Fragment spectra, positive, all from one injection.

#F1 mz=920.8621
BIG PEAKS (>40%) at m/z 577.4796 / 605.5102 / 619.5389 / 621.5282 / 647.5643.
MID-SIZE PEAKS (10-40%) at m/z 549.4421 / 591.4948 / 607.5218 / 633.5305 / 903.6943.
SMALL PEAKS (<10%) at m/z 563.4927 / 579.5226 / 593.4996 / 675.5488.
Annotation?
Best ion formula, uncertain: C58H114NO6+. Some main peaks are unassigned, so the spectrum may be mixed. Elutes at 1774 s.

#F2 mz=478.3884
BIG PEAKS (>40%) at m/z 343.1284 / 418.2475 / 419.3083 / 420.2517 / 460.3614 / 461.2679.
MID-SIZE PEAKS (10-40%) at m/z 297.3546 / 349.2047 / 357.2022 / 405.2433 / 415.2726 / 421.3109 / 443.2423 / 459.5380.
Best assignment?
Best ion formula, uncertain: C29H52NO4+. Some main peaks are unassigned, so the spectrum may be mixed. Elutes at 1780 s.

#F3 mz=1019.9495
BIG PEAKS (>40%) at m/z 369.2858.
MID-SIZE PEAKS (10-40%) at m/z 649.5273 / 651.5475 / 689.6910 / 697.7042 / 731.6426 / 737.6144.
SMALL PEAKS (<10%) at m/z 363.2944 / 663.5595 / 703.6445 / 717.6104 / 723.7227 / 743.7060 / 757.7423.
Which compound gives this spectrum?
Best ion formula, uncertain: C72H123O2+. This scan alone may not settle the call. Some main peaks are unassigned, so the spectrum may be mixed. Elutes at 1741 s.

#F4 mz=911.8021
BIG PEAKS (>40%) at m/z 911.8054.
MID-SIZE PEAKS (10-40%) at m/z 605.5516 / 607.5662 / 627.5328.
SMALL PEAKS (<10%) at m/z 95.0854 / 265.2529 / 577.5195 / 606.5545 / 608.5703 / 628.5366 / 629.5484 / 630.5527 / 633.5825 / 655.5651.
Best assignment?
Likely formula C57H108O6 ([M+Na]+, ion C57H108NaO6+). Likely class: Glycerolipids. (p = 0.87). Elutes at 1749 s.
Peaks:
- 911.8054 = C57H108NaO6+ precursor
- 655.5651 = C41H76NaO4+
- 633.5825 = C41H77O4+
- 627.5328 = C39H72NaO4+
- 607.5662 = C39H75O4+
- 605.5516 = C39H73O4+
- 577.5195 = C37H69O4+
- 265.2529 = C18H33O+
- 95.0854 = C7H11+

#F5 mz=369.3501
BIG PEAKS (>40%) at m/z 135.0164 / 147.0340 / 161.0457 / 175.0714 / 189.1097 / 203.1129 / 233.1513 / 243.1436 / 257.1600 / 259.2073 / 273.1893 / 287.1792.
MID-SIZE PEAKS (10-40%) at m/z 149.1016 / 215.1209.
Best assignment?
Composition C27H45+; not identified further. This scan alone may not settle the call. Some main peaks are unassigned, so the spectrum may be mixed. Elutes at 1743 s.

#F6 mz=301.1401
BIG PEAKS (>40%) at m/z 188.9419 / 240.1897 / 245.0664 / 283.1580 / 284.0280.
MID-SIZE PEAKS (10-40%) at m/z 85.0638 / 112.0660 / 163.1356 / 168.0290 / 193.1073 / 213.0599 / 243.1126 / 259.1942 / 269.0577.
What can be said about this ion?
Best ion formula, uncertain: C16H22NaO4+. This scan alone may not settle the call. Elutes at 1752 s.

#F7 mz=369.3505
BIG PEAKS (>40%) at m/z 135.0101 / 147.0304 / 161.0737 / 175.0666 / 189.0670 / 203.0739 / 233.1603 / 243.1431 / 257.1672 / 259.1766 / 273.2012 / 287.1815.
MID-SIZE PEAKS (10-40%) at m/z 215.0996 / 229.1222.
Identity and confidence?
Composition C27H45+; not identified further. This scan alone may not settle the call. Some main peaks are unassigned, so the spectrum may be mixed. Elutes at 1777 s.

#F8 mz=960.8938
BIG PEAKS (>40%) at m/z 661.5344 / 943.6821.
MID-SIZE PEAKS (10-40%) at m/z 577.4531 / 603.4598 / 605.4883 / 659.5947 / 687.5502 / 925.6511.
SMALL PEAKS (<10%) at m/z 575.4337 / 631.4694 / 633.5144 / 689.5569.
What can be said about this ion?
Best ion formula, uncertain: C61H118NO6+. Some main peaks are unassigned, so the spectrum may be mixed. Elutes at 1791 s.

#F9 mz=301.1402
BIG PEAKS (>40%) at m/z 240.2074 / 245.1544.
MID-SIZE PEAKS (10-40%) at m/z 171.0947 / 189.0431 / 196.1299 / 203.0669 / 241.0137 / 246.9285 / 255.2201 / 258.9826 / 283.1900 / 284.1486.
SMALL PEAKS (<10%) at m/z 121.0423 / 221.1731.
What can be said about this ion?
Best ion formula, uncertain: C16H22NaO4+. This scan alone may not settle the call. Elutes at 1760 s.

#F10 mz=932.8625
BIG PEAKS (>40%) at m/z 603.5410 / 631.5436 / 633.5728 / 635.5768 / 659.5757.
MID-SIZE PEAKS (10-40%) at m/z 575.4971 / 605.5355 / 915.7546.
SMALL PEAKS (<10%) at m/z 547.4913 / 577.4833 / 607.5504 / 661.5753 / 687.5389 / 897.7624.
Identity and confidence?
Composition C59H114NO6+; not identified further. Some main peaks are unassigned, so the spectrum may be mixed. Elutes at 1758 s.

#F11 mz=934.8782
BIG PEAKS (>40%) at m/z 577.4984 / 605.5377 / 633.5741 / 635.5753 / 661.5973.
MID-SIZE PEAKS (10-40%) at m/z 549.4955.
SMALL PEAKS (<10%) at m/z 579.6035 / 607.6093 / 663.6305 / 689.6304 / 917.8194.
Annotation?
Composition C59H116NO6+; not identified further. Elutes at 1800 s.

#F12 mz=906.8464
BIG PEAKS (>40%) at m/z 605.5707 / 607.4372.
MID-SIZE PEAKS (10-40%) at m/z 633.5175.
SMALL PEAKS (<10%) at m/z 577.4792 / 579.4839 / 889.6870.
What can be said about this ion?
Composition C57H112NO6+; not identified further. This scan alone may not settle the call. Elutes at 1749 s.

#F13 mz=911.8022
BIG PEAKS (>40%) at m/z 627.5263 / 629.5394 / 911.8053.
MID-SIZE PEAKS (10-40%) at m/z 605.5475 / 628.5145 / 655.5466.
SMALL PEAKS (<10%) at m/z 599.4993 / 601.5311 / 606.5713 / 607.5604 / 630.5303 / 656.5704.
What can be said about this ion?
Composition C57H108NaO6+; not identified further. This scan alone may not settle the call. Elutes at 1759 s.

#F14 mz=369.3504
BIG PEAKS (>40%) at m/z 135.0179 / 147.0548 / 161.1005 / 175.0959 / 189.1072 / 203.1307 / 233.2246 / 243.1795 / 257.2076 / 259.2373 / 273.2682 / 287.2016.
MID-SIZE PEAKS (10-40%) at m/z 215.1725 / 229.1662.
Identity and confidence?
Best ion formula, uncertain: C27H45+. This scan alone may not settle the call. Some main peaks are unassigned, so the spectrum may be mixed. Elutes at 1789 s.

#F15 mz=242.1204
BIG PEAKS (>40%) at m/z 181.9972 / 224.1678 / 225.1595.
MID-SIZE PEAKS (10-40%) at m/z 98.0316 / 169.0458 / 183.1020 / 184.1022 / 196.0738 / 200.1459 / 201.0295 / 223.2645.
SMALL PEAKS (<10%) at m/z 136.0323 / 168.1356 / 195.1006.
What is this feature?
Best ion formula, uncertain: C12H20NO2S+. This scan alone may not settle the call. Some main peaks are unassigned, so the spectrum may be mixed. Elutes at 1792 s.

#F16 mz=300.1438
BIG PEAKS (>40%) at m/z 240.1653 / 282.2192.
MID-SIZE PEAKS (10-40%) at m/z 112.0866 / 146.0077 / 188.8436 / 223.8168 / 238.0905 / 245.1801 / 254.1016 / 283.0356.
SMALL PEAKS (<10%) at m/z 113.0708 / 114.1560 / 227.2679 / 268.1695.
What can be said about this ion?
Losses from the precursor: C2H6O to 254.1016. Fragments with one fitting formula: 113.0708 C5H9N2O+, 112.0866 C5H10N3+. Elutes at 1803 s.

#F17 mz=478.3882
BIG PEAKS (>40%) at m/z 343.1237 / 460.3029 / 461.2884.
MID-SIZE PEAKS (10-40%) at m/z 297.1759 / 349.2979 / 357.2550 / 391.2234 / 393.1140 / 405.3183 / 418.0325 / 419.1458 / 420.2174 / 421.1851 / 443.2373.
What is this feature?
Best ion formula, uncertain: C29H52NO4+. This scan alone may not settle the call. Some main peaks are unassigned, so the spectrum may be mixed. Elutes at 1806 s.

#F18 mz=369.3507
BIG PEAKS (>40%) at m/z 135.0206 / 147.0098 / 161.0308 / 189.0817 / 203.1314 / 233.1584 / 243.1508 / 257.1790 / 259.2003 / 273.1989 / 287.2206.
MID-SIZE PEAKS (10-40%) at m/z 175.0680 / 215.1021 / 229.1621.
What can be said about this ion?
Composition C27H45+; not identified further. This scan alone may not settle the call. Some main peaks are unassigned, so the spectrum may be mixed. Elutes at 1764 s.

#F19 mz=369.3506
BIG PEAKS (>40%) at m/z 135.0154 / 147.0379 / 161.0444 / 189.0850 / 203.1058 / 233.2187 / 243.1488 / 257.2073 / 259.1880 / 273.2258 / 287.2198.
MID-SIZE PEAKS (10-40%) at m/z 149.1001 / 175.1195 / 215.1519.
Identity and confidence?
Composition C27H45+; not identified further. This scan alone may not settle the call. Some main peaks are unassigned, so the spectrum may be mixed. Elutes at 1754 s.

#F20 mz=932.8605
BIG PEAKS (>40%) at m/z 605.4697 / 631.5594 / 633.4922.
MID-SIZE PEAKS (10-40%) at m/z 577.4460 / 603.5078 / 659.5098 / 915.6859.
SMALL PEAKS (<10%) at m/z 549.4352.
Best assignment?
Best ion formula, uncertain: C59H114NO6+. Some main peaks are unassigned, so the spectrum may be mixed. Elutes at 1747 s.

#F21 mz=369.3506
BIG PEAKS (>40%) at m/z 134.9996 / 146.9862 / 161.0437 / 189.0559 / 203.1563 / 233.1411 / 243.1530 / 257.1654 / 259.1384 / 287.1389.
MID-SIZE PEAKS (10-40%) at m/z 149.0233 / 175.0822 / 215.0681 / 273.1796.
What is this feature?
Composition C27H45+; not identified further. This scan alone may not settle the call. Some main peaks are unassigned, so the spectrum may be mixed. Elutes at 1800 s.

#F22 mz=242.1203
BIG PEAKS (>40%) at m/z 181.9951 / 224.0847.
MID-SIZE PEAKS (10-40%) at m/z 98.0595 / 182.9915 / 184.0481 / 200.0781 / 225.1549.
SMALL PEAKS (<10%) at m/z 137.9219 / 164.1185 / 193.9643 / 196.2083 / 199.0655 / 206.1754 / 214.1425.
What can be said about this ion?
Best ion formula, uncertain: C12H20NO2S+. This scan alone may not settle the call. Some main peaks are unassigned, so the spectrum may be mixed. Elutes at 1804 s.

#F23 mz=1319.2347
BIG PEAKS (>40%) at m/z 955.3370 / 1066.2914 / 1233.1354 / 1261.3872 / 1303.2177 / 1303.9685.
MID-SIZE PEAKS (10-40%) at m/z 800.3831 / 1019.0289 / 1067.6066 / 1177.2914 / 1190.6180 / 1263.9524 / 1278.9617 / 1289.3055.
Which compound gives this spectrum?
Best ion formula, uncertain: C90H160NO4+. This ion alone may not settle the call. Some main peaks are unassigned, so the spectrum may be mixed. Elutes at 1741 s.

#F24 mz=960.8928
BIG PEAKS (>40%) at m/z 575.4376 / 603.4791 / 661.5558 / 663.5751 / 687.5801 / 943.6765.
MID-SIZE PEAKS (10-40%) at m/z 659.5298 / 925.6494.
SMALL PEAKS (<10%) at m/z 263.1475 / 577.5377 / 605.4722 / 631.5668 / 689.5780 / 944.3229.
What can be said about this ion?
Best ion formula, uncertain: C61H118NO6+. Some main peaks are unassigned, so the spectrum may be mixed. Elutes at 1803 s.

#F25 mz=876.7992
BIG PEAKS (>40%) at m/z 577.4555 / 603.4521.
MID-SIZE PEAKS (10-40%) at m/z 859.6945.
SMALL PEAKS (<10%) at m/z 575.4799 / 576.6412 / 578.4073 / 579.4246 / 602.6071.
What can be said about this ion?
Best ion formula, uncertain: C55H106NO6+. This scan alone may not settle the call. Some main peaks are unassigned, so the spectrum may be mixed. Elutes at 1756 s.

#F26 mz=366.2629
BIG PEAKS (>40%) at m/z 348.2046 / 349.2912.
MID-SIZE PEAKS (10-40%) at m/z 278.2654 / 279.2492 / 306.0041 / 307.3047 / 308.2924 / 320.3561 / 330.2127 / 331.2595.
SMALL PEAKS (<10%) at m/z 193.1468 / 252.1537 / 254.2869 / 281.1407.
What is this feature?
Best ion formula, uncertain: C21H36NO4+. This scan alone may not settle the call. Some main peaks are unassigned, so the spectrum may be mixed. Elutes at 1775 s.

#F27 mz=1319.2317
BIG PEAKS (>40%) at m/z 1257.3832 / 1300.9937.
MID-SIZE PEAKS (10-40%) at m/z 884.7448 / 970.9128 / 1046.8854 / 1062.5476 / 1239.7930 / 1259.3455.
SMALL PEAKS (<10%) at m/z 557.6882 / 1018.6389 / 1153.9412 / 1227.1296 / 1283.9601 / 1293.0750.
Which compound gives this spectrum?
Composition C90H160NO4+; not identified further. This ion alone may not settle the call. Elutes at 1739 s.

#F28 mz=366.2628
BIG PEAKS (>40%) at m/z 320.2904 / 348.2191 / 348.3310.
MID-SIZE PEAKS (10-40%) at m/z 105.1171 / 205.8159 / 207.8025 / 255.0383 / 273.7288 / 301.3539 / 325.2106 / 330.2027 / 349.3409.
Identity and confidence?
Best ion formula, uncertain: C21H36NO4+. This scan alone may not settle the call. Elutes at 1783 s.

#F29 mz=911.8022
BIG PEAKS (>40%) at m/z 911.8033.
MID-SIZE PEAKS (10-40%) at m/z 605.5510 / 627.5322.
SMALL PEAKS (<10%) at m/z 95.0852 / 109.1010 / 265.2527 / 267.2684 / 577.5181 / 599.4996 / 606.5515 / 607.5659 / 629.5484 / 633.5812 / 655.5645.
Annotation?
Likely formula C57H108O6 ([M+Na]+, ion C57H108NaO6+). Likely class: Glycerolipids. (p = 0.86). Elutes at 1758 s.
Peaks:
- 911.8033 = C57H108NaO6+ precursor
- 655.5645 = C41H76NaO4+
- 627.5322 = C39H72NaO4+
- 607.5659 = C39H75O4+
- 605.5510 = C39H73O4+
- 599.4996 = C37H68NaO4+
- 267.2684 = C18H35O+
- 265.2527 = C18H33O+
- 109.1010 = C8H13+
- 95.0852 = C7H11+

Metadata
Species: Homo sapiens
MS platform: LTQ Velos ETD
Study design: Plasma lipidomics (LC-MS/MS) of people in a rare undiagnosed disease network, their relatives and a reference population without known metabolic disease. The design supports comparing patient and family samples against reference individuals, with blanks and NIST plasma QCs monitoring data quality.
Material: blood plasma
Clinical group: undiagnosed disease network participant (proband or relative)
Method: LC-MS/MS lipidomics positive mode
Title: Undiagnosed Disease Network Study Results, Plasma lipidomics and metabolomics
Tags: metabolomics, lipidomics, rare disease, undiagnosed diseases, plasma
